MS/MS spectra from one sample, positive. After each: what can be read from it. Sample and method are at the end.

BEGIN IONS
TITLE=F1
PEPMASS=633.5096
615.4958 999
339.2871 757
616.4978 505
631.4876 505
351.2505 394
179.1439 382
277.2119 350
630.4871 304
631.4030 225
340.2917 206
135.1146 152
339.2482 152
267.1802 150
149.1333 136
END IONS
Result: Ion formula probably C39H69O6+. It comes off at 565 s.

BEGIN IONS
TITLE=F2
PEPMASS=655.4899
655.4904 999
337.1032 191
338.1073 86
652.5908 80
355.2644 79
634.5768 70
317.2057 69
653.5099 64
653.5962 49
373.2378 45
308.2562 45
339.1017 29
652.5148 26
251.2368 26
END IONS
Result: Composition C39H68NaO6+; not identified further. Another ion of the same compound would help confirm this. It comes off at 566 s.

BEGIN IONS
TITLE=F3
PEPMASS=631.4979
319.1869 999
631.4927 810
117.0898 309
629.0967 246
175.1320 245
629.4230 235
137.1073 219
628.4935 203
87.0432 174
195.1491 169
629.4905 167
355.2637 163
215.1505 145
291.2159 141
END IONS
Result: Fragments with one fitting formula: 137.1073 C8H13N2+, 87.0432 C4H7O2+. It comes off at 591 s.

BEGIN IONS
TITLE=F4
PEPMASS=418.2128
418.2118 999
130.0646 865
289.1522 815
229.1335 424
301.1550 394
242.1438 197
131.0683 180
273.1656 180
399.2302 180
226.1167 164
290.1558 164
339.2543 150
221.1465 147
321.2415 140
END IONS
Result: Ion formula probably C25H28N3O3+. It comes off at 285 s.

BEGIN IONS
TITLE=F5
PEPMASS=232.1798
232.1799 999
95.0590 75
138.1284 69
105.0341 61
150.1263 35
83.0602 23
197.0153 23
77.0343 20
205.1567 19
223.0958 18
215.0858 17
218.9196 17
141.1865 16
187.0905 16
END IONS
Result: Ion formula probably C14H22N3+. This spectrum alone may not be enough to confirm it. It comes off at 220 s.

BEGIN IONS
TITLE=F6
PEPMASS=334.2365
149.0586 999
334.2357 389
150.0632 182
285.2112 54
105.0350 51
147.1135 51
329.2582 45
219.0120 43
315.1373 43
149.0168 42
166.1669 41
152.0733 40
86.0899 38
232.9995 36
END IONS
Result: Ion formula probably C20H32NO3+. Confidence 0.59. It comes off at 301 s.
Fragment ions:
334.2357 C20H32NO3+ precursor
149.0586 C9H9O2+ loss of C11H23NO

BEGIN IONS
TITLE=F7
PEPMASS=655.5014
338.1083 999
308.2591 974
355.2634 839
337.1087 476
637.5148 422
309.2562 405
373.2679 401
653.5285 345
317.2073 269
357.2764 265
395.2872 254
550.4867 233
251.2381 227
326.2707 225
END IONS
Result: No annotation. It comes off at 564 s.

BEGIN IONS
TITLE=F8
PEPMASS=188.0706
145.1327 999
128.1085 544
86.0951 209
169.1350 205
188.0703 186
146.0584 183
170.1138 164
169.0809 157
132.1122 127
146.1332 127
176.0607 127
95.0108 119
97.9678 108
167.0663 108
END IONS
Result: Ion formula probably C11H10NO2+. It comes off at 44 s.

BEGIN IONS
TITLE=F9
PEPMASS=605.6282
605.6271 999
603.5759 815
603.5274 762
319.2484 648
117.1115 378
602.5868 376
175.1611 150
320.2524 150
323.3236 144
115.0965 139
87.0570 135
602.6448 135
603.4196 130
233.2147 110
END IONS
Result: Fragments with one fitting formula: 115.0965 C4H11N4+. It comes off at 574 s.

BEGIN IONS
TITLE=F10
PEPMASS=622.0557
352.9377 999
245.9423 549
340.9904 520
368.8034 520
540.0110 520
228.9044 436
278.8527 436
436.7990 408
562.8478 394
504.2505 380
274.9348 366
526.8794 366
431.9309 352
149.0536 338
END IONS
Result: Reads as inorganic or metal-containing ion. Confidence 0.65. It comes off at 690 s.

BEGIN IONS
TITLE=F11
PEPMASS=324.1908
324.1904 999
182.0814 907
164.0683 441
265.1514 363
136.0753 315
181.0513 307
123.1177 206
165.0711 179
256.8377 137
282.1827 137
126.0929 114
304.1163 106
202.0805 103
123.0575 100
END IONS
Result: Fragments with one fitting formula: 136.0753 C8H10NO+. It comes off at 155 s.

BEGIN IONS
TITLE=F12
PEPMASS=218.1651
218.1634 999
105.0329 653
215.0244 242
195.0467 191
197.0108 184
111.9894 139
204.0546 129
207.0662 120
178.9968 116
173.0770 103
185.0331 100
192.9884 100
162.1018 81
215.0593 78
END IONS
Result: Neutral losses: C4H8 to 162.1018. Fragments with one fitting formula: 162.1018 C9H12N3+. It comes off at 195 s.

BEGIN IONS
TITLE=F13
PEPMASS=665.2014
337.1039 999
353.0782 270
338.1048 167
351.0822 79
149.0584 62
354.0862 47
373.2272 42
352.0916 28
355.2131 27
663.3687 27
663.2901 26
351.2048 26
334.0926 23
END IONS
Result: Tentative formulas, best first: C26H37N2O18+ (93% of fragment height). It comes off at 320 s.

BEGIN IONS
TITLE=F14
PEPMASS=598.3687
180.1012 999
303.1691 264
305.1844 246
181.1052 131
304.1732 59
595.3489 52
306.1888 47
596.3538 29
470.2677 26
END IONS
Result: [M+H]+ of C33H48N4O6; best candidate, uncertain: Stercobilinogen, CCC1C(=O)NC(Cc2[nH]c(Cc3[nH]c(CC4NC(=O)C(C)C4CC)c(C)c3CCC(=O)O)c(CCC(=O)O)c2C)C1C. The selected precursor is its M+1 isotope peak. Confidence 0.65. It comes off at 281 s.

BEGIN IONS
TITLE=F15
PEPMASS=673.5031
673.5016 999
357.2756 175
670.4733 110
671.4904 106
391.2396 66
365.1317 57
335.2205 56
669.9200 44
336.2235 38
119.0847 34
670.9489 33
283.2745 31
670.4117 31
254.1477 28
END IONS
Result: Fragments with one fitting formula: 119.0847 C9H11+. It comes off at 537 s.

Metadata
Organism or sample type: Homo sapiens
MS platform: maXis
This injection: material: feces
Title: Danone fermentation study
MassIVE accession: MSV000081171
